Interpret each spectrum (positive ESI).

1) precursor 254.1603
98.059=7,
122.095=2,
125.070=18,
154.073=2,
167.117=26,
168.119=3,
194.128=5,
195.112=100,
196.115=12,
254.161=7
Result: Tentatively Verpacamide A, NC(N)=NCCCC1NC(=O)C2CCCN2C1=O or a related isomer (C11H19N5O2, [M+H]+). Observed at 0.5 min.
Candidates for C11H19N5O2 [M+H]+, with the chance of each: Verpacamide A, NC(N)=NCCCC1NC(=O)C2CCCN2C1=O: 0.68; other: 0.32
Peak assignments: 98.059 = C5H8NO+ (loss of C6H12N4O); 125.070 = C6H9N2O+ (loss of C5H11N3O); 167.117 = C9H15N2O+ (loss of C2H5N3O); 194.128 = C10H16N3O+ (loss of CH4N2O); 195.112 = C10H15N2O2+ (loss of CH5N3); 254.161 = C11H20N5O2+ precursor

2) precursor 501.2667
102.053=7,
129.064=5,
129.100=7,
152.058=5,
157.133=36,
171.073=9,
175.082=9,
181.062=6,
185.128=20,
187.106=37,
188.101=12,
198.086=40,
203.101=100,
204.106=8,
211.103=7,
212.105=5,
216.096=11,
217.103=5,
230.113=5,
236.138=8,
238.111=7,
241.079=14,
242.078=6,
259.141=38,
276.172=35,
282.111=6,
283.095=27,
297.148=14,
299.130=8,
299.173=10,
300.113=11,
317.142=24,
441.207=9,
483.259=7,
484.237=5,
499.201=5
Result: Ion C21H37N6O8+, likely [M+H]+ of C21H36N6O8; structure open. Class: Polypeptides. This scan alone may not settle the call. Observed at 0.8 min.
Candidates for C21H36N6O8 [M+H]+, with the chance of each: CC(C)CC(NC(=O)C(C)N)C(=O)NC(CC(N)=O)C(=O)N1CCCC1C(=O)NC(CO)C(=O)O (in silico): 0.06; CCC(C)C(NC(=O)C(C)N)C(=O)NC(CC(N)=O)C(=O)N1CCCC1C(=O)NC(CO)C(=O)O (in silico): 0.04; other: 0.90
Peak assignments: 157.133 = C8H17N2O+; 175.082 = C5H11N4O3+; 185.128 = C9H17N2O2+; 187.106 = C8H15N2O3+; 188.101 = C7H14N3O3+; 198.086 = C8H12N3O3+; 203.101 = C8H15N2O4+; 211.103 = C5H15N4O5+; 212.105 = C14H14NO+; 217.103 = C6H13N6O3+; 230.113 = C9H16N3O4+; 236.138 = C12H18N3O2+; 238.111 = C6H16N5O5+; 299.130 = C7H19N6O7+; 299.173 = C18H23N2O2+; 300.113 = C7H18N5O8+; 441.207 = C18H29N6O7+ (loss of C3H8O); 484.237 = C21H34N5O8+ (loss of NH3)

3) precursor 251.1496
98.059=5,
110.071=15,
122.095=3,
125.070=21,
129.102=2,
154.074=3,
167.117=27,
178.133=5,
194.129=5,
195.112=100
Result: Ion C12H19N4O2+, likely [M+H]+ of C12H18N4O2; structure open. Class: Carboxylic acids and derivatives. Observed at 0.5 min.
Candidates for C12H18N4O2 [M+H]+, with the chance of each: Cyclo(histidyl-leucyl), CC(C)CC1NC(=O)C(Cc2cnc[nH]2)NC1=O: 0.37; other: 0.63
Peak assignments: 98.059 = C5H8NO+ (loss of C7H11N3O); 110.071 = C5H8N3+ (loss of C7H11NO2); 125.070 = C6H9N2O+ (loss of C6H10N2O); 167.117 = C9H15N2O+ (loss of C3H4N2O); 178.133 = C10H16N3+ (loss of C2H3NO2); 194.129 = C10H16N3O+ (loss of C2H3NO); 195.112 = C10H15N2O2+ (loss of C2H4N2)

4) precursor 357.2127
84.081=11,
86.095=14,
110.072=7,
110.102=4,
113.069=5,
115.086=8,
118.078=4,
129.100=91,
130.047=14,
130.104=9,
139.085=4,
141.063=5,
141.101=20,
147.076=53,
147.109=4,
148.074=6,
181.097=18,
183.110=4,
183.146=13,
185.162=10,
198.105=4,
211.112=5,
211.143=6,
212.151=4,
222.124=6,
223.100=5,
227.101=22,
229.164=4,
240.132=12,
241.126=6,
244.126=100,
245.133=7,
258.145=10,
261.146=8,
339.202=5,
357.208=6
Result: Ion C16H29N4O5+, likely [M+H]+ of C16H28N4O5; structure open. Observed at 0.7 min.
Peak assignments: 84.081 = C5H10N+; 86.095 = C5H12N+; 113.069 = C5H9N2O+; 115.086 = C5H11N2O+; 129.100 = C6H13N2O+; 141.101 = C7H13N2O+; 147.076 = C5H11N2O3+; 148.074 = C9H10NO+; 181.097 = C9H13N2O2+ (loss of C7H16N2O3); 183.110 = C9H15N2O2+ (loss of C7H14N2O3); 211.143 = C11H19N2O2+ (loss of C5H10N2O3); 222.124 = C11H16N3O2+ (loss of C5H13NO3); 227.101 = C10H15N2O4+ (loss of C6H14N2O); 229.164 = C10H21N4O2+ (loss of C6H8O3); 240.132 = C11H18N3O3+ (loss of C5H11NO2); 258.145 = C11H20N3O4+ (loss of C5H9NO); 339.202 = C16H27N4O4+ (loss of H2O); 357.208 = C16H29N4O5+ precursor

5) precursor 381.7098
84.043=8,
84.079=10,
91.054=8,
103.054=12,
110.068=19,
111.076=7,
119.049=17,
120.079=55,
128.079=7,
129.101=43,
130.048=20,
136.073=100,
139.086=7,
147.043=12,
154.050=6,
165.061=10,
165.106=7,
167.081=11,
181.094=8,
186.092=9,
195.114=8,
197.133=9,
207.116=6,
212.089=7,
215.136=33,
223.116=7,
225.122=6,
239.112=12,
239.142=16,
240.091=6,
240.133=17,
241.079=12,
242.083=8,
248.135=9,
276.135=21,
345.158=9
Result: Low-mass fragments fit 103.054 C8H7+, 91.054 C7H7+, 84.079 C5H10N+. Observed at 0.9 min.

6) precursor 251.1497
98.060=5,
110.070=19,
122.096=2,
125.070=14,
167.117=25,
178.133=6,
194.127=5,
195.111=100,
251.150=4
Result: Ion C12H19N4O2+, likely [M+H]+ of C12H18N4O2; structure open. Observed at 0.5 min.
Candidates for C12H18N4O2 [M+H]+, with the chance of each: Cyclo(histidyl-leucyl), CC(C)CC1NC(=O)C(Cc2cnc[nH]2)NC1=O: 0.37; other: 0.63
Peak assignments: 98.060 = C5H8NO+ (loss of C7H11N3O); 110.070 = C5H8N3+ (loss of C7H11NO2); 125.070 = C6H9N2O+ (loss of C6H10N2O); 167.117 = C9H15N2O+ (loss of C3H4N2O); 178.133 = C10H16N3+ (loss of C2H3NO2); 194.127 = C10H16N3O+ (loss of C2H3NO); 195.111 = C10H15N2O2+ (loss of C2H4N2); 251.150 = C12H19N4O2+ precursor

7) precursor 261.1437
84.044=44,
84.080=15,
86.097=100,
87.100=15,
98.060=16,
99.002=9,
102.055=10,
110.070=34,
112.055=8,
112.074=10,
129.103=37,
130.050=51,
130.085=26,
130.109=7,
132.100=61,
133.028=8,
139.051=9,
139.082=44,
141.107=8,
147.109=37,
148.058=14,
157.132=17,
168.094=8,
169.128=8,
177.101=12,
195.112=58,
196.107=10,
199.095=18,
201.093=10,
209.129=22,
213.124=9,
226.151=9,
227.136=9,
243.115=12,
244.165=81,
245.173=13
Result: Ion C11H21N2O5+, likely [M+H]+ of C11H20N2O5; structure open. This scan alone may not settle the call. Observed at 0.4 min.
Candidates for C11H20N2O5 [M+H]+, with the chance of each: gamma-Glutamylleucine, CC(C)CC(NC(=O)CCC(N)C(=O)O)C(=O)O: 0.07; gamma-Glu-Ile, CCC(C)C(NC(=O)CCC(N)C(=O)O)C(=O)O: 0.04; Leu-Glu, CC(C)CC(N)C(=O)NC(CCC(=O)O)C(=O)O: 0.03; other: 0.86
Peak assignments: 84.044 = C4H6NO+ (loss of C7H15NO4); 84.080 = C5H10N+ (loss of C6H11NO5); 86.097 = C5H12N+ (loss of C6H9NO5); 98.060 = C5H8NO+ (loss of C6H13NO4); 102.055 = C4H8NO2+ (loss of C7H13NO3); 129.103 = C6H13N2O+ (loss of C5H8O4); 130.050 = C5H8NO3+ (loss of C6H13NO2); 130.085 = C6H12NO2+ (loss of C5H9NO3); 132.100 = C6H14NO2+ (loss of C5H7NO3); 133.028 = C8H5O2+ (loss of C3H16N2O3); 157.132 = C8H17N2O+ (loss of C3H4O4); 177.101 = C10H13N2O+ (loss of CH8O4); 195.112 = C10H15N2O2+ (loss of CH6O3); 199.095 = C10H15O4+ (loss of CH6N2O); 213.124 = C10H17N2O3+ (loss of CH4O2)

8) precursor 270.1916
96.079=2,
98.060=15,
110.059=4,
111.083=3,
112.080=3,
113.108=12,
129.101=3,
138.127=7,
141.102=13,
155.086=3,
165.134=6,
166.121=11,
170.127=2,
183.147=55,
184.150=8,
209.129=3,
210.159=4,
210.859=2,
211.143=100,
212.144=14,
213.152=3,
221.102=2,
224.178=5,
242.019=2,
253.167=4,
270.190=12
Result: Tentatively cyclo(L-Leu-Arg), CC(C)CC1NC(=O)C(CCCNC(=N)N)NC1=O or a related isomer (C12H23N5O2, [M+H]+). Observed at 1.0 min.
Candidates for C12H23N5O2 [M+H]+, with the chance of each: cyclo(L-Leu-Arg), CC(C)CC1NC(=O)C(CCCNC(=N)N)NC1=O: 0.36; CCC(C)C1NC(=O)C(CCCNC(=N)N)NC1=O (in silico): 0.08; other: 0.56
Peak assignments: 98.060 = C5H8NO+ (loss of C7H16N4O); 110.059 = C6H8NO+ (loss of C6H16N4O); 113.108 = C6H13N2+ (loss of C6H11N3O2); 138.127 = C9H16N+ (loss of C3H8N4O2); 141.102 = C7H13N2O+ (loss of C5H11N3O); 165.134 = C5H17N4O2+ (loss of C7H7N); 183.147 = C10H19N2O+ (loss of C2H5N3O); 211.143 = C11H19N2O2+ (loss of CH5N3); 270.190 = C12H24N5O2+ precursor

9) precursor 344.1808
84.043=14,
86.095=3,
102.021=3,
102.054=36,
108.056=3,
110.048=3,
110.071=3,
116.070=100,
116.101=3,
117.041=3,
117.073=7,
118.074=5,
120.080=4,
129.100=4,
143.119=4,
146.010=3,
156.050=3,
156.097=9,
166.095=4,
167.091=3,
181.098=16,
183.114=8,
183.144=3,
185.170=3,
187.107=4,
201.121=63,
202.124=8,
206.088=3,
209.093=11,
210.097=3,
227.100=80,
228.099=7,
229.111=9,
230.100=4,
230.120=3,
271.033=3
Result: Tentatively Glu-Val-Pro, CC(C)C(NC(=O)C(N)CCC(=O)O)C(=O)N1CCCC1C(=O)O or a related isomer (C15H25N3O6, [M+H]+). Observed at 0.7 min.
Candidates for C15H25N3O6 [M+H]+, with the chance of each: Glu-Val-Pro, CC(C)C(NC(=O)C(N)CCC(=O)O)C(=O)N1CCCC1C(=O)O: 0.54; other: 0.46
Peak assignments: 102.054 = C4H8NO2+; 116.070 = C5H10NO2+; 181.098 = C9H13N2O2+ (loss of C6H13NO4); 201.121 = C9H17N2O3+ (loss of C6H9NO3); 227.100 = C10H15N2O4+ (loss of C5H11NO2); 230.100 = C10H16NO5+ (loss of C5H10N2O)

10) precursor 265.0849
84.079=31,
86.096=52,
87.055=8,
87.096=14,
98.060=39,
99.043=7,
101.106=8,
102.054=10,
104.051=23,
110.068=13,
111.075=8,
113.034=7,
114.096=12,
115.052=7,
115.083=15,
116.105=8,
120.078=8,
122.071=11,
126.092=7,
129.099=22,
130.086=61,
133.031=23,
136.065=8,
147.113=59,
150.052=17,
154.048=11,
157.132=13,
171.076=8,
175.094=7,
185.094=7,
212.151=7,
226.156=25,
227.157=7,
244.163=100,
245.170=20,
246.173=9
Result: Ion C9H17N2O5S+, likely [M+H]+ of C9H16N2O5S; structure open. Observed at 0.5 min.
Candidates for C9H16N2O5S [M+H]+, with the chance of each: CSCCC(NC(=O)CC(N)C(=O)O)C(=O)O: 0.13; other: 0.87
Peak assignments: 86.096 = C5H12N+ (loss of C4H5NO5S); 87.055 = C3H7N2O+ (loss of C6H10O4S); 98.060 = C5H8NO+ (loss of C4H9NO4S); 99.043 = C5H7O2+ (loss of C4H10N2O3S); 101.106 = C5H13N2+ (loss of C4H4O5S); 102.054 = C4H8NO2+ (loss of C5H9NO3S); 113.034 = C4H5N2O2+ (loss of C5H12O3S); 126.092 = C7H12NO+ (loss of C2H5NO4S); 130.086 = C6H12NO2+ (loss of C3H5NO3S); 133.031 = C5H9O2S+ (loss of C4H8N2O3); 147.113 = C6H15N2O2+ (loss of C3H2O3S); 154.048 = C7H8NO3+ (loss of C2H9NO2S); 157.132 = C8H17N2O+ (loss of CO4S); 171.076 = C7H11N2O3+ (loss of C2H6O2S)

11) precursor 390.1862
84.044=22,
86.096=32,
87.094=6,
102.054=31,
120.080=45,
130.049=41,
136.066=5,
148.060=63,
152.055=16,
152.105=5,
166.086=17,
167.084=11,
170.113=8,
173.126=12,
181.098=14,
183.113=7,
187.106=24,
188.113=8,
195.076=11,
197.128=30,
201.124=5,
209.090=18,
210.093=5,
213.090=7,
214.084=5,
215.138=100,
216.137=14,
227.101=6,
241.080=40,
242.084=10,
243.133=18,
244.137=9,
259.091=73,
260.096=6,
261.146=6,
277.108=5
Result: Tentatively Leu-Glu-Glu, CC(C)CC(N)C(=O)NC(CCC(=O)O)C(=O)NC(CCC(=O)O)C(=O)O or a related isomer (C16H27N3O8, [M+H]+). Observed at 0.6 min.
Candidates for C16H27N3O8 [M+H]+, with the chance of each: Leu-Glu-Glu, CC(C)CC(N)C(=O)NC(CCC(=O)O)C(=O)NC(CCC(=O)O)C(=O)O: 0.07; Ile-Glu-Glu, CCC(C)C(N)C(=O)NC(CCC(=O)O)C(=O)NC(CCC(=O)O)C(=O)O: 0.05; other: 0.88
Peak assignments: 84.044 = C4H6NO+; 86.096 = C5H12N+; 102.054 = C4H8NO2+; 120.080 = C8H10N+; 130.049 = C5H8NO3+; 148.060 = C5H10NO4+; 152.055 = C4H10NO5+; 152.105 = C9H14NO+; 166.086 = C9H12NO2+; 167.084 = C13H11+; 173.126 = C8H17N2O2+; 183.113 = C9H15N2O2+; 187.106 = C8H15N2O3+; 195.076 = C9H11N2O3+ (loss of C7H17NO5); 197.128 = C10H17N2O2+ (loss of C6H11NO6); 209.090 = C10H13N2O3+ (loss of C6H15NO5); 213.090 = C14H13O2+ (loss of C2H15N3O6); 214.084 = C13H12NO2+ (loss of C3H16N2O6); 215.138 = C10H19N2O3+ (loss of C6H9NO5); 216.137 = C14H18NO+ (loss of C2H10N2O7); 227.101 = C10H15N2O4+ (loss of C6H13NO4); 241.080 = C10H13N2O5+ (loss of C6H15NO3); 243.133 = C11H19N2O4+ (loss of C5H9NO4); 259.091 = C10H15N2O6+ (loss of C6H13NO2)

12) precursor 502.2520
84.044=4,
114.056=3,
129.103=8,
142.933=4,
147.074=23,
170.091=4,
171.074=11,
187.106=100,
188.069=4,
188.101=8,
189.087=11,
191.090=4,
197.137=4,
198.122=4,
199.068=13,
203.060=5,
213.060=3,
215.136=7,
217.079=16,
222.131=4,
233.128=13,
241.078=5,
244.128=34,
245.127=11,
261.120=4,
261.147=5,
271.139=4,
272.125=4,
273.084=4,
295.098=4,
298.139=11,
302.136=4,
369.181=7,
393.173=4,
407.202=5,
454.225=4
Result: Ion formula probably C21H36N5O9+. This scan alone may not settle the call. Observed at 1.0 min.
Peak assignments: 84.044 = C4H6NO+; 129.103 = C6H13N2O+; 187.106 = C8H15N2O3+; 188.069 = C11H10NO2+; 188.101 = C7H14N3O3+; 189.087 = C7H13N2O4+; 197.137 = C9H17N4O+; 233.128 = C13H17N2O2+; 244.128 = C10H18N3O4+; 245.127 = C14H17N2O2+; 261.147 = C16H21O3+; 298.139 = C13H20N3O5+; 393.173 = C18H25N4O6+ (loss of C3H11NO3); 407.202 = C17H31N2O9+ (loss of C4H5N3)

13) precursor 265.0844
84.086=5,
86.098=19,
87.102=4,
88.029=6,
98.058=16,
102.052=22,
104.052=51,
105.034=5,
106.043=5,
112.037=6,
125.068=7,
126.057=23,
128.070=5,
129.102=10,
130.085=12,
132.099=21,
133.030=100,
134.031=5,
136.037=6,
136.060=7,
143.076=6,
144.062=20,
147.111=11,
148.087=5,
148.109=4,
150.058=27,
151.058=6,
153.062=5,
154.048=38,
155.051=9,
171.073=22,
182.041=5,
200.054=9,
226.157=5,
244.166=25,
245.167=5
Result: Tentatively CSCCC(NC(=O)CC(N)C(=O)O)C(=O)O or a related isomer (C9H16N2O5S, [M+H]+). Observed at 0.4 min.
Candidates for C9H16N2O5S [M+H]+, with the chance of each: CSCCC(NC(=O)CC(N)C(=O)O)C(=O)O: 0.41; Asp-Met, CSCCC(NC(=O)C(N)CC(=O)O)C(=O)O: 0.04; other: 0.55
Peak assignments: 98.058 = C5H8NO+ (loss of C4H9NO4S); 104.052 = C4H10NS+ (loss of C5H7NO5); 105.034 = C7H5O+ (loss of C2H12N2O4S); 128.070 = C6H10NO2+ (loss of C3H7NO3S); 129.102 = C6H13N2O+ (loss of C3H4O4S); 130.085 = C6H12NO2+ (loss of C3H5NO3S); 133.030 = C5H9O2S+ (loss of C4H8N2O3); 136.060 = C4H10NO4+ (loss of C5H7NOS); 147.111 = C6H15N2O2+ (loss of C3H2O3S); 150.058 = C5H12NO2S+ (loss of C4H5NO3); 151.058 = C5H11O5+ (loss of C4H6N2S); 154.048 = C7H8NO3+ (loss of C2H9NO2S); 200.054 = C8H10NO5+ (loss of CH7NS)

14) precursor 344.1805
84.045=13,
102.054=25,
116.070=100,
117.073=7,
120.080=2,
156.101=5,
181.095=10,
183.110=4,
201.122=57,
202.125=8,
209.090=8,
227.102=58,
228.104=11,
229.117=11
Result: Tentatively Glu-Val-Pro, CC(C)C(NC(=O)C(N)CCC(=O)O)C(=O)N1CCCC1C(=O)O or a related isomer (C15H25N3O6, [M+H]+). Observed at 0.6 min.
Candidates for C15H25N3O6 [M+H]+, with the chance of each: Glu-Val-Pro, CC(C)C(NC(=O)C(N)CCC(=O)O)C(=O)N1CCCC1C(=O)O: 0.56; other: 0.44
Peak assignments: 84.045 = C4H6NO+; 102.054 = C4H8NO2+; 116.070 = C5H10NO2+; 156.101 = C8H14NO2+ (loss of C7H12N2O4); 181.095 = C9H13N2O2+ (loss of C6H13NO4); 201.122 = C9H17N2O3+ (loss of C6H9NO3); 209.090 = C10H13N2O3+ (loss of C5H13NO3); 227.102 = C10H15N2O4+ (loss of C5H11NO2); 229.117 = C10H17N2O4+ (loss of C5H9NO2)

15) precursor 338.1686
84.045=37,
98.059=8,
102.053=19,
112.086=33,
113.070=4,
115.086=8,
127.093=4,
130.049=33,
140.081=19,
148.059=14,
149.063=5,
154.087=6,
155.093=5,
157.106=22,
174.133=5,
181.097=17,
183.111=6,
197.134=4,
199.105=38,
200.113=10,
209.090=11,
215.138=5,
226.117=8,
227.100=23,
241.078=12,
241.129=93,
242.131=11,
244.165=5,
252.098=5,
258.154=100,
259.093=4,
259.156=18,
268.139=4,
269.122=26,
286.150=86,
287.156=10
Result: Low-mass fragments fit 115.086 C5H11N2O+, 84.045 C4H6NO+. Observed at 0.7 min.

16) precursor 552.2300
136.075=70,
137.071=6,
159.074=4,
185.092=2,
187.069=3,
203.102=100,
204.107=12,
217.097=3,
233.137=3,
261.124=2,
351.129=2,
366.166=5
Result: Tentatively CC(NC(=O)C(N)CC(=O)O)C(=O)NC(Cc1ccc(O)cc1)C(=O)N1CCCC1C(=O)NC(CO)C(=O)O or a related isomer (C24H33N5O10, [M+H]+). Observed at 1.2 min.
Candidates for C24H33N5O10 [M+H]+, with the chance of each: CC(NC(=O)C(N)CC(=O)O)C(=O)NC(Cc1ccc(O)cc1)C(=O)N1CCCC1C(=O)NC(CO)C(=O)O: 0.53; other: 0.47
Peak assignments: 136.075 = C8H10NO+; 137.071 = C7H9N2O+; 203.102 = C8H15N2O4+

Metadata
Organism: Staphylococcus aureus
Mass spectrometer: impact
Method: positive polarity, MS2
Strain: D592
Time: 5.25 h
Medium: RPMI + 10% LB
Data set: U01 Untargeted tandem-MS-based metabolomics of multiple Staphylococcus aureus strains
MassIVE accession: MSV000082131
